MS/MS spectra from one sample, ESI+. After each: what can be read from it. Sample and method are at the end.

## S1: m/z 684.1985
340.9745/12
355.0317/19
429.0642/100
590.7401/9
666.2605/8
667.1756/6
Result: Likely siloxane background ion. A better scan would help confirm this. RT 6.0 min.

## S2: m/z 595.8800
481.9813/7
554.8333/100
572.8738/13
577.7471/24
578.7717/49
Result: Likely inorganic or metal-containing ion. A better scan would help confirm this. RT 5.7 min.

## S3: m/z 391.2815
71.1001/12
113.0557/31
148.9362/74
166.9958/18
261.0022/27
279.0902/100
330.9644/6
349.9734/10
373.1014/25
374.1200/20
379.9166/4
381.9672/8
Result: Ion formula probably C24H39O4+. A better scan would help confirm this. Much of the strong signal is not assigned to this ion. RT 5.9 min.

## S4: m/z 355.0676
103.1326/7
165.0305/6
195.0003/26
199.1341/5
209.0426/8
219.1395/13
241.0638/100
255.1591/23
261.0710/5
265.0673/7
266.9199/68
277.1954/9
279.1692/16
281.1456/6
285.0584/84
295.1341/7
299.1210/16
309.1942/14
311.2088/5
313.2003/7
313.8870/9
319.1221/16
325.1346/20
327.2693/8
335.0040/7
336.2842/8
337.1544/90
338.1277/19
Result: Likely siloxane background ion. A better scan would help confirm this. RT 6.4 min.

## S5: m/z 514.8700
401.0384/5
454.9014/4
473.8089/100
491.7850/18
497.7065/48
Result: Likely inorganic or metal-containing ion. A better scan would help confirm this. RT 5.5 min.

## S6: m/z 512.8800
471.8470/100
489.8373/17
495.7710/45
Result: Likely inorganic or metal-containing ion. RT 5.3 min.

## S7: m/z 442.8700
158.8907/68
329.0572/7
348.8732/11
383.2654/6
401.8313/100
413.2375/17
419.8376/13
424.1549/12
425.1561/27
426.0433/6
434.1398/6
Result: Likely inorganic or metal-containing ion. A better scan would help confirm this. RT 6.1 min.

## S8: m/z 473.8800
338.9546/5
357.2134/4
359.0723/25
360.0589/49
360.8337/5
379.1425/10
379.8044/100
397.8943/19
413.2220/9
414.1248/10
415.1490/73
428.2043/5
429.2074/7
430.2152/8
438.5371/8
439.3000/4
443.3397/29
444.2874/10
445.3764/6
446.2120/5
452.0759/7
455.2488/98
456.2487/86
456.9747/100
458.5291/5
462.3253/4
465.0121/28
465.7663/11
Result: Likely inorganic or metal-containing ion. A better scan would help confirm this. RT 6.2 min.

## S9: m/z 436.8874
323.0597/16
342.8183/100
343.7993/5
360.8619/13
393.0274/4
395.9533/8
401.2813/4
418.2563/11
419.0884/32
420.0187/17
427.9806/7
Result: Likely inorganic or metal-containing ion. A better scan would help confirm this. RT 6.4 min.

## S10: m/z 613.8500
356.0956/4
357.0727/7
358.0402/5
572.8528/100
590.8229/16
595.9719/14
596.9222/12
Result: Likely inorganic or metal-containing ion. A better scan would help confirm this. RT 5.4 min.

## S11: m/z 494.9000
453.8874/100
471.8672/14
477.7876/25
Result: Likely inorganic or metal-containing ion. A better scan would help confirm this. RT 6.3 min.

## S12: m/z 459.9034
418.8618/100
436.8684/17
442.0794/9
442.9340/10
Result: Likely inorganic or metal-containing ion. RT 6.5 min.

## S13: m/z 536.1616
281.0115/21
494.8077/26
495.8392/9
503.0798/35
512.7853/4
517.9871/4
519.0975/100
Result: Likely siloxane background ion. A better scan would help confirm this. RT 5.6 min.

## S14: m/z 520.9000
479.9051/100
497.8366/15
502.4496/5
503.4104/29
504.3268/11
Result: Likely inorganic or metal-containing ion. A better scan would help confirm this. RT 5.5 min.

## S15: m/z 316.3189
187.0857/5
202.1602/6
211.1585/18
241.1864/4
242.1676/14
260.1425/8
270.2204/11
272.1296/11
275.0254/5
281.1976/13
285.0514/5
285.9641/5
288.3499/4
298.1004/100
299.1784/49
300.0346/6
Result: Ion formula probably C19H42NO2+. Much of the strong signal is not assigned to this ion. RT 6.3 min.

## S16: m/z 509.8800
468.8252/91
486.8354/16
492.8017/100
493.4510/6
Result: Likely inorganic or metal-containing ion. RT 5.4 min.

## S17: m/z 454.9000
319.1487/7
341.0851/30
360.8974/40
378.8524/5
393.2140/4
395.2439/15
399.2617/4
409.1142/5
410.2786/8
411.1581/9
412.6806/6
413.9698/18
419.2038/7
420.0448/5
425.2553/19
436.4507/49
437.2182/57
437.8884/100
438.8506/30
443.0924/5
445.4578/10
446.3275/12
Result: Likely inorganic or metal-containing ion. A better scan would help confirm this. RT 5.9 min.

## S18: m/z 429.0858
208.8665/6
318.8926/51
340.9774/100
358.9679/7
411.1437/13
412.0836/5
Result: Likely siloxane background ion. A better scan would help confirm this. RT 6.0 min.

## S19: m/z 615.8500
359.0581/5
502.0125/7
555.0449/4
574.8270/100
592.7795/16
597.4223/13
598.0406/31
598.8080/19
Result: Likely inorganic or metal-containing ion. A better scan would help confirm this. RT 5.9 min.

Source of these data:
Source: Homo sapiens
Mass spectrometer: LTQ Orbitrap Velos
Preparation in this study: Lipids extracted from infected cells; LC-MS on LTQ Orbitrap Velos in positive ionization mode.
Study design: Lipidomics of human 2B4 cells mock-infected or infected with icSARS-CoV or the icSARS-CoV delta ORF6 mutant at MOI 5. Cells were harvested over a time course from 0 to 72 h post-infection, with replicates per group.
Time: 0 h post-infection
Strain: 2B4
Treatment: icSARS-CoV delta ORF6 mutant infection
Dose: MOI 5
Method: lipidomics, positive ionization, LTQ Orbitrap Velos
Material: cells
Project: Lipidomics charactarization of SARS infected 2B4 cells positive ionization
